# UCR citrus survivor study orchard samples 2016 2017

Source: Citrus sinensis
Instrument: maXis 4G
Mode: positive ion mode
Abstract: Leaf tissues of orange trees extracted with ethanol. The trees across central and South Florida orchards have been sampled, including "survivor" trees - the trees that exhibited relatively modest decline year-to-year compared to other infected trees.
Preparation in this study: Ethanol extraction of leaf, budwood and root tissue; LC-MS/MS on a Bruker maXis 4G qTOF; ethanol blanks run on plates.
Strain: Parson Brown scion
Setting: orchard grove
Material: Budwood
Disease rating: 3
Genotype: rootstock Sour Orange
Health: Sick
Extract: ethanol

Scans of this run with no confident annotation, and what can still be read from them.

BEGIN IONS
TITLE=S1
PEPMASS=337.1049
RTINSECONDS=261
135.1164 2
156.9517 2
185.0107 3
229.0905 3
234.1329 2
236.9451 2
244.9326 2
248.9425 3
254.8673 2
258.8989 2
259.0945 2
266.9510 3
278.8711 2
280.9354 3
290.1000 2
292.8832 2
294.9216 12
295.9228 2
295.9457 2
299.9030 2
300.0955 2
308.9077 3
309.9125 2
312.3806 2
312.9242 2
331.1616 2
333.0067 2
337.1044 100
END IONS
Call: Ion formula probably C18H18NaO5+. This ion alone may not settle the call.

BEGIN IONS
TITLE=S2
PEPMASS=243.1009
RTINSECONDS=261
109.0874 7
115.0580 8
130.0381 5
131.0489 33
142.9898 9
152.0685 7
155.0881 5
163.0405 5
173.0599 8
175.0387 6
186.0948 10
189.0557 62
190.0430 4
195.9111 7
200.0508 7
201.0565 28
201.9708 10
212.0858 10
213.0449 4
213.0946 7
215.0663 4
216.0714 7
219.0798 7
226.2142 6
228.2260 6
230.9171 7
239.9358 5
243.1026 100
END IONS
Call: Likely formula C15H14O3 ([M+H]+, ion C15H15O3+).

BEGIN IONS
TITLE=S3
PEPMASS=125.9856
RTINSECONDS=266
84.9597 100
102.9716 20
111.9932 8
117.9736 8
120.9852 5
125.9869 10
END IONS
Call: Likely calcium adduct ion: CaC3H4NO2+.

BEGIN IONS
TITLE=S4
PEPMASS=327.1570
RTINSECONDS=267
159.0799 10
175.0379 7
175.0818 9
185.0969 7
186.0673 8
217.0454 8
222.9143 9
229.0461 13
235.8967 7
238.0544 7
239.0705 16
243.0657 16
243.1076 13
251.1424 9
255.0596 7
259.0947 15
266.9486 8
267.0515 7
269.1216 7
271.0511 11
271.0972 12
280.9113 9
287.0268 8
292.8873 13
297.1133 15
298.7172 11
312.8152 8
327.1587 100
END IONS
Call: Ion formula probably C20H23O4+. A better scan would help confirm this.

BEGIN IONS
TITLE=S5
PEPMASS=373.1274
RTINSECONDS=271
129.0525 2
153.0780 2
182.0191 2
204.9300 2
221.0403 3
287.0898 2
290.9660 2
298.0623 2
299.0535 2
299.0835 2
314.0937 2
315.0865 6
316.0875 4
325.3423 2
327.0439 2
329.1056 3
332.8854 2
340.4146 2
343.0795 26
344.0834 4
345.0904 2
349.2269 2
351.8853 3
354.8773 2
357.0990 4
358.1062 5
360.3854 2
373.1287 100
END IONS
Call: Likely formula C20H20O7 ([M+H]+, ion C20H21O7+). Likely class: Flavonoids.
Peaks:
  287.0898: C16H15O5+ (loss of C4H6O2)
  299.0535: C16H11O6+ (loss of C4H10O)
  315.0865: C17H15O6+ (loss of C3H6O)
  343.0795: C18H15O7+ (loss of C2H6)
  357.0990: C19H17O7+ (loss of CH4)
  373.1287: C20H21O7+ precursor

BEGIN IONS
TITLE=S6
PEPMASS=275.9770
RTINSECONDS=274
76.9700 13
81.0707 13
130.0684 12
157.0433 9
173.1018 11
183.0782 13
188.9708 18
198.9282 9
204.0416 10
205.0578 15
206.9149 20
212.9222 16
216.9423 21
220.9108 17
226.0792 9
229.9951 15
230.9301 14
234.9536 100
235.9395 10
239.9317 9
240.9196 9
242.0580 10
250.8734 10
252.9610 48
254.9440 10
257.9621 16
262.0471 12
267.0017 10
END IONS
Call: No formula scored well. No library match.

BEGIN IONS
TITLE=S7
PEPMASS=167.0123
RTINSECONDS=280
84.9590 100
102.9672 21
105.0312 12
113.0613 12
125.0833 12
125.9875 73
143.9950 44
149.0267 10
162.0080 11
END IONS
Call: Reads as inorganic or metal-containing ion.

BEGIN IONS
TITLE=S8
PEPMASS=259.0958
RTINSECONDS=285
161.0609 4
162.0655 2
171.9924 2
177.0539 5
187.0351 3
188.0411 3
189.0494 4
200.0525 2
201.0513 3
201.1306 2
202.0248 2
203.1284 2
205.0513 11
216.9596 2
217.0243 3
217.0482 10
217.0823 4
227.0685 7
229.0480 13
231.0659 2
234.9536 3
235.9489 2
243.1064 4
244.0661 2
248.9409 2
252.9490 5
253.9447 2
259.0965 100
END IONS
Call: The ion is C15H15O4+.
